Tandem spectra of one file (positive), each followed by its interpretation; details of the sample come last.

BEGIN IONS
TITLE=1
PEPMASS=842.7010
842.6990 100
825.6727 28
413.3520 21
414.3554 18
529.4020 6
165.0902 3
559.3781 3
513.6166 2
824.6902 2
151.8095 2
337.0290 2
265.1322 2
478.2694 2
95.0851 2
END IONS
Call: Precursor loses NH3 to 825.6727. Low-mass fragments fit 95.0851 C7H11+. Formula: undetermined. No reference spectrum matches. RT = 701 s CE 35.

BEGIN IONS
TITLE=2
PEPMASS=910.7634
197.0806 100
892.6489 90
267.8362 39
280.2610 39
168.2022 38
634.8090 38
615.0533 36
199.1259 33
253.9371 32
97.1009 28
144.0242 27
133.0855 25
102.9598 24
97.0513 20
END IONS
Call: Low-mass fragments fit 97.1009 C7H13+. Formula: undetermined. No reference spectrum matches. RT = 707 s CE 35.

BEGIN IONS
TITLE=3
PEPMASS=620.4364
620.4415 100 precursor
603.4116 76
89.0595 72 C4H9O2+
133.0859 69
233.1894 54 C16H25O+
277.2158 38 C18H29O2+
121.0646 36 C8H9O+
227.2001 34 C14H27O2+
407.3356 28 C22H47O6+
239.1479 28 C10H23O6+
100.9106 27
508.3622 27 C29H50NO6+
602.5618 27
96.0572 25
END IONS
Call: The ion is C32H62NO10+. Estimated probability 0.97. RT = 707 s CE 35.

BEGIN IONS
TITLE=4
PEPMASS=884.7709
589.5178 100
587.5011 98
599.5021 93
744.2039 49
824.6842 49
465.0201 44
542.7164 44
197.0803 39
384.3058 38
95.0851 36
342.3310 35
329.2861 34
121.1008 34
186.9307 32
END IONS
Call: Low-mass fragments fit 121.1008 C9H13+, 95.0851 C7H11+. Formula: undetermined. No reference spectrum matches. RT = 712 s CE 35.

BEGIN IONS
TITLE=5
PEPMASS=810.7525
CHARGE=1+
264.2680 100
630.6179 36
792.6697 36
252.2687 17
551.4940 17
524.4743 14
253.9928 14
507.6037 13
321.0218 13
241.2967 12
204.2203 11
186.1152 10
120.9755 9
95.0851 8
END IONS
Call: Best ion formula, uncertain: C50H100NO6+. RT = 715 s CE 35.

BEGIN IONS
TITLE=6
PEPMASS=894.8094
579.5321 100 C37H71O4+
165.0903 37 C10H13O2+
593.5132 33 C37H69O5+
603.5315 32
621.5460 29
495.4043 26 C30H55O5+
109.1008 24 C8H13+
575.5002 19
95.0851 19 C7H11+
876.8354 17
595.8170 16
370.8927 16
390.0754 16
103.9828 11
END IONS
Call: Best ion formula, uncertain: C55H108NO7+. RT = 718 s CE 35.

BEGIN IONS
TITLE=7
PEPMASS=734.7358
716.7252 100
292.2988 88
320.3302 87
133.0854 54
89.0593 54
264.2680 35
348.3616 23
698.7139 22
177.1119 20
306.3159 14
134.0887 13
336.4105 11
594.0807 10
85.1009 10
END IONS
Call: Precursor loses H2O to 716.7252. Low-mass fragments fit 89.0593 C4H9O2+, 85.1009 C6H13+. Often a marker: 89.0593 (polyethylene glycol unit); isomers are possible. Formula: undetermined. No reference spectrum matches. The spectrum may be mixed. RT = 718 s CE 35.

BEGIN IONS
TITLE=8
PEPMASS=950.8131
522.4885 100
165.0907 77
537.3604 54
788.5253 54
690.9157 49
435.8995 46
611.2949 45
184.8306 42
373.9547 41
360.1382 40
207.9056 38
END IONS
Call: Best ion formula, uncertain: C61H108NO6+. A better scan would help confirm this. Much of the strong signal is not assigned to this ion. RT = 721 s CE 35.

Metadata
Source: Homo sapiens
MS platform: Obitrap ID-X Tribrid
Sample metadata: method: reversed-phase C18, positive ESI, lipidomics; clinical group: deceased body donor; material: tibial bone; time: 219 days post-mortem; decomposition stage: Skeletonised
Project: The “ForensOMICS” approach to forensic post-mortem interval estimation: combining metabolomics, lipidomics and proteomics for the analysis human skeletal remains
